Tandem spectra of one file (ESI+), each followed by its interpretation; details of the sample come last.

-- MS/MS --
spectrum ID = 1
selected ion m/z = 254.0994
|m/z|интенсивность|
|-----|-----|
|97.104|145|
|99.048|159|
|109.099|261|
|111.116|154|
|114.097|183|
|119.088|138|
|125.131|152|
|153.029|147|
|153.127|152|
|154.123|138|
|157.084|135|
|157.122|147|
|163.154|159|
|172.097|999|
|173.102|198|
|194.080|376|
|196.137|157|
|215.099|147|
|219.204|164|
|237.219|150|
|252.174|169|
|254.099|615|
By mass alone: 111.116 C8H15+. RT = 430 s

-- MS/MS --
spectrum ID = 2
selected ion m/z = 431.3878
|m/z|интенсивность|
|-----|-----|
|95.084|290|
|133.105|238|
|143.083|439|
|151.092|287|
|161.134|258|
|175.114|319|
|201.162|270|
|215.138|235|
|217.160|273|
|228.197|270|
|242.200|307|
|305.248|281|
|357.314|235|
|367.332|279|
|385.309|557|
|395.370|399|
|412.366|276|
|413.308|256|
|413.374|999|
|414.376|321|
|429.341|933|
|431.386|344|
Ion formula probably C29H51O2+. This ion alone may not settle the call. Some main peaks are unassigned, so the spectrum may be mixed. RT = 427 s

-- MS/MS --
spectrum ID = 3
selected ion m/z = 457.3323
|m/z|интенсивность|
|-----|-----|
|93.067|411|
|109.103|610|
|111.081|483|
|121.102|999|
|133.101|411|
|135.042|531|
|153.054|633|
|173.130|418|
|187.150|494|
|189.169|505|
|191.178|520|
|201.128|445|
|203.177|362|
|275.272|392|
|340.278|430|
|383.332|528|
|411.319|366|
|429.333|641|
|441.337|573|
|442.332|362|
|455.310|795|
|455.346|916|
Ion formula C29H45O4+; adduct and structure open. RT = 435 s

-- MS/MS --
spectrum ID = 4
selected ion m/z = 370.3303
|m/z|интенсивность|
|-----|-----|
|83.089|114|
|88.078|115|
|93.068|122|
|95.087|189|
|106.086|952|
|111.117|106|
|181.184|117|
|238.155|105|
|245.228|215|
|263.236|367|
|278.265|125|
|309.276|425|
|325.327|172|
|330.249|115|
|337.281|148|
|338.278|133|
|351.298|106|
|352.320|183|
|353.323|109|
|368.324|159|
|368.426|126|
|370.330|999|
Ion formula C22H44NO3+; adduct and structure open. RT = 424 s

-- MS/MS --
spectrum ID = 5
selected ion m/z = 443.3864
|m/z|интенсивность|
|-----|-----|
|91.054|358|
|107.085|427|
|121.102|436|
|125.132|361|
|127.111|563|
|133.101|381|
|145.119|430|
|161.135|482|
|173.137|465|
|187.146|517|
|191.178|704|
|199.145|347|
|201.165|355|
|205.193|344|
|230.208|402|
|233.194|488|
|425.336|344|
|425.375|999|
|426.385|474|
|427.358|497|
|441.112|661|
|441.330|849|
Ion formula probably C30H51O2+. RT = 433 s

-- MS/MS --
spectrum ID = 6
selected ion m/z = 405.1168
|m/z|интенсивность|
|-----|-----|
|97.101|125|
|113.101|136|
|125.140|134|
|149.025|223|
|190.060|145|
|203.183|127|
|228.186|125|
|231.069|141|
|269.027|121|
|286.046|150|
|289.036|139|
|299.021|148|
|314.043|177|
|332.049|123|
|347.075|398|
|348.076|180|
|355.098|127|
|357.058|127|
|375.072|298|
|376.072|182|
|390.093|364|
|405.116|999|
Ion formula probably C20H21O9+. RT = 429 s

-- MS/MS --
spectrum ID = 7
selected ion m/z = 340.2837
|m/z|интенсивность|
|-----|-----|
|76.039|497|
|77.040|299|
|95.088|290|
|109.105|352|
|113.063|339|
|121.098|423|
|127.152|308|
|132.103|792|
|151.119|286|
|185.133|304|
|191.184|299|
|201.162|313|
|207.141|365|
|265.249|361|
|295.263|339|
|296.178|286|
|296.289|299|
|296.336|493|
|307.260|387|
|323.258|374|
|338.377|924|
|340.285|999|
Ion formula probably C20H38NO3+. Some main peaks are unassigned, so the spectrum may be mixed. RT = 433 s

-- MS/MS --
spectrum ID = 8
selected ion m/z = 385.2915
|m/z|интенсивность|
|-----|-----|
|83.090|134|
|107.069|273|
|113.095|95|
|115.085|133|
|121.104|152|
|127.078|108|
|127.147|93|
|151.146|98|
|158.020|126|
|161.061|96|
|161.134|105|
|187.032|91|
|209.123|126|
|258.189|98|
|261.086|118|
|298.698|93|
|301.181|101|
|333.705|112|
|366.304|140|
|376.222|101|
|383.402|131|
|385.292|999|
Ion formula probably C20H42NaO5+. This ion alone may not settle the call. RT = 419 s

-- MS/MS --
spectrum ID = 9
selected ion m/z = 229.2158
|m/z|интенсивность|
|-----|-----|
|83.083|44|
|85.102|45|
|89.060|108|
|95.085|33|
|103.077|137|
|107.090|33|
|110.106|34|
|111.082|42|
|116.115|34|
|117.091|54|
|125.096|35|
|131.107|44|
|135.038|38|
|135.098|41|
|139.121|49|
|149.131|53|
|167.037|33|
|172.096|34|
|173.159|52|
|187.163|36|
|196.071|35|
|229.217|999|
Ion formula C14H29O2+; adduct and structure open. RT = 432 s

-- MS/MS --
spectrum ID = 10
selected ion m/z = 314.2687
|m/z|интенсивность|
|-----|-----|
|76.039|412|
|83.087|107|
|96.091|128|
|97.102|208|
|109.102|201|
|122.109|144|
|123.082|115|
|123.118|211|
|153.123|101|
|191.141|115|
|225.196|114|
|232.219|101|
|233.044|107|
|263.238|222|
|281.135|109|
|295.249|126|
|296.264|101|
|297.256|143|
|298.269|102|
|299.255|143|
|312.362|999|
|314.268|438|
Ion formula probably C18H36NO3+. RT = 423 s

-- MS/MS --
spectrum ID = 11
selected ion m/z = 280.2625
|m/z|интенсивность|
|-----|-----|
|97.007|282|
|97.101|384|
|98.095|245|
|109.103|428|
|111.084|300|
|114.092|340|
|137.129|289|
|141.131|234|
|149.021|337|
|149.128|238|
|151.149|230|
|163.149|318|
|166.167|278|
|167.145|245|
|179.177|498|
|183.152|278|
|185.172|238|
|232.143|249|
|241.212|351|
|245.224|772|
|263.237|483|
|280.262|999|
Ion formula probably C18H34NO+. Some main peaks are unassigned, so the spectrum may be mixed. RT = 427 s

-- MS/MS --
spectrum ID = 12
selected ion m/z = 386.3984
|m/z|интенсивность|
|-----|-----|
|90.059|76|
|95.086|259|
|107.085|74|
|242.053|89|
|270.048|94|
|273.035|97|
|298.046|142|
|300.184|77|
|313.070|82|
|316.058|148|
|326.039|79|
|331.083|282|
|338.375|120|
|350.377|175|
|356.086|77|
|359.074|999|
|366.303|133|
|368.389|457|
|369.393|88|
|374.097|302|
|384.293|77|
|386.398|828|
Ion formula probably C24H52NO2+. Some main peaks are unassigned, so the spectrum may be mixed. RT = 434 s

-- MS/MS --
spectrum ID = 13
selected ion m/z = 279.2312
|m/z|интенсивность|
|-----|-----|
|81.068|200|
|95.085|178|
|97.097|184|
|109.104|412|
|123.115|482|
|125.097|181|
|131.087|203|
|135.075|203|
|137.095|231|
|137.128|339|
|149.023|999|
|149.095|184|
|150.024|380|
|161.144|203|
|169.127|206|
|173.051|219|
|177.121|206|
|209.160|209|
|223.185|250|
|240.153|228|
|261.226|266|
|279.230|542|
Ion formula C18H31O2+; adduct and structure open. A better scan would help confirm this. Some main peaks are unassigned, so the spectrum may be mixed. RT = 436 s

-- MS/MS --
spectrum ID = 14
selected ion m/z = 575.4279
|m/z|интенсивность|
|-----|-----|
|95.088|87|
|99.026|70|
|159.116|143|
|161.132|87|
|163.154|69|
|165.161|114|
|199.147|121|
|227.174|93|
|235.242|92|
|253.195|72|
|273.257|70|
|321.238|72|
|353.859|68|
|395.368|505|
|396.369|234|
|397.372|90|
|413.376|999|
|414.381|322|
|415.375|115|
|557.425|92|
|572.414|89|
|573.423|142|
Losses from the precursor: C6H10O5 to 413.376. By mass alone: 163.154 C6H19N4O+, 161.132 C12H17+. RT = 424 s

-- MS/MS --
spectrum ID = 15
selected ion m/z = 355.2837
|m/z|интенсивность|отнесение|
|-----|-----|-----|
|91.055|164|C7H7+|
|93.070|136|C7H9+|
|95.086|200|C7H11+|
|99.064|256||
|107.089|183||
|109.101|157|C8H13+|
|119.082|138||
|121.099|169||
|123.117|187|C9H15+|
|135.111|138||
|147.114|166||
|161.132|152|C12H17+|
|221.186|148||
|245.226|665|C18H29+|
|246.228|156||
|263.238|999|C18H31O+ loss of C3H8O3|
|264.238|334||
|331.301|155||
|332.304|156||
|337.272|336|C21H37O3+ loss of H2O|
|338.276|133||
|355.280|348||
Probably MG 18:2, C21H38O4, as [M+H]+. Confidence 0.90. RT = 427 s

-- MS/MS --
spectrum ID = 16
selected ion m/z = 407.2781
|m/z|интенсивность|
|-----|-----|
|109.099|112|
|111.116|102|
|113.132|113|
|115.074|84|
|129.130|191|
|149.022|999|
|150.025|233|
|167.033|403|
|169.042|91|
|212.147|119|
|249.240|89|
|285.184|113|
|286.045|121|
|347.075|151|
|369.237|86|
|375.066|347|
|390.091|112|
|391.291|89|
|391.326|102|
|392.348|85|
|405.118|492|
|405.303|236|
Ion formula probably C24H39O5+. Some main peaks are unassigned, so the spectrum may be mixed. RT = 434 s

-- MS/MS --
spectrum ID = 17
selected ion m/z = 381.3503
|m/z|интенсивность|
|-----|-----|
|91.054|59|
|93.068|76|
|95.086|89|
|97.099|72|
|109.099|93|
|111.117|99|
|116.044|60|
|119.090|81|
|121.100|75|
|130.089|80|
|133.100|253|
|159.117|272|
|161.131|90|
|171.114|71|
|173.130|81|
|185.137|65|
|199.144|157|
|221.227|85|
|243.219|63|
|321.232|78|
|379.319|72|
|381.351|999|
By mass alone: 159.117 C12H15+, 111.117 C8H15+, 95.086 C7H11+, 91.054 C7H7+. RT = 425 s

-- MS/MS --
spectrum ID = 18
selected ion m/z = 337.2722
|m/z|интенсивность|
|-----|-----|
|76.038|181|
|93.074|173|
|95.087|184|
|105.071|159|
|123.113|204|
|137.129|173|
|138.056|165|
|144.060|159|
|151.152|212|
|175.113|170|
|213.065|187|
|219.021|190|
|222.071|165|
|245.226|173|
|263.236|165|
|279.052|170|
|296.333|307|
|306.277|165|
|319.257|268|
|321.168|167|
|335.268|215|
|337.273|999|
Ion formula probably C21H37O3+. A better scan would help confirm this. Some main peaks are unassigned, so the spectrum may be mixed. RT = 430 s

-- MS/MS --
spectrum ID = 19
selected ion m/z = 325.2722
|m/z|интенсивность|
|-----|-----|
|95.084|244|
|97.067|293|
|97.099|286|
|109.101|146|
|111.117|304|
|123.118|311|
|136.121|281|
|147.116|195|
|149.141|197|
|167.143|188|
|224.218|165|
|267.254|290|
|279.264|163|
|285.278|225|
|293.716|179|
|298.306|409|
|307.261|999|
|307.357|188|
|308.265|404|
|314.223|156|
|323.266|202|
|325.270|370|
Ion formula probably C20H37O3+. A better scan would help confirm this. Some main peaks are unassigned, so the spectrum may be mixed. RT = 431 s

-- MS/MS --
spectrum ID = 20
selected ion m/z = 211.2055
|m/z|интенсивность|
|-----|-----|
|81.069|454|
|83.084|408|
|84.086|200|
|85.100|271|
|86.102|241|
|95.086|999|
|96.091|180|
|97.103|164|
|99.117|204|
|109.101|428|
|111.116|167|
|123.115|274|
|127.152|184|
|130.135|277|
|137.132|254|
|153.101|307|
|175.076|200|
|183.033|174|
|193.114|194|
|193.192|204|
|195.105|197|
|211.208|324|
Ion formula C14H27O+; adduct and structure open. RT = 433 s

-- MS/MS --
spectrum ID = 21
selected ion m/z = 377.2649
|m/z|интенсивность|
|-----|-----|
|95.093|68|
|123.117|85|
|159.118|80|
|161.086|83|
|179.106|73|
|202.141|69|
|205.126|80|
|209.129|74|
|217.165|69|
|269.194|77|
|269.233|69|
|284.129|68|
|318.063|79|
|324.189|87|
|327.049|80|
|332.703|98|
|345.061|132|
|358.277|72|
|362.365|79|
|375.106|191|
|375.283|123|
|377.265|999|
Ion formula C21H38NaO4+; adduct and structure open. This ion alone may not settle the call. RT = 426 s

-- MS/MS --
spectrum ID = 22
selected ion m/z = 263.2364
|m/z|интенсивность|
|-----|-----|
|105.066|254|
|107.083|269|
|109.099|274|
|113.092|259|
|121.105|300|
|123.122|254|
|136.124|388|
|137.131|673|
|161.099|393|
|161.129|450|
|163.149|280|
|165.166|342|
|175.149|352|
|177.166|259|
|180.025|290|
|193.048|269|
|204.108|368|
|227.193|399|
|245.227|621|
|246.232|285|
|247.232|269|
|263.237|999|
Ion formula probably C18H31O+. Some main peaks are unassigned, so the spectrum may be mixed. RT = 429 s

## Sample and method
Organism or sample type: Homo sapiens
Instrument: maXis
Material: skin of right hand
Study: Amazon urbanization skin and environmental samples
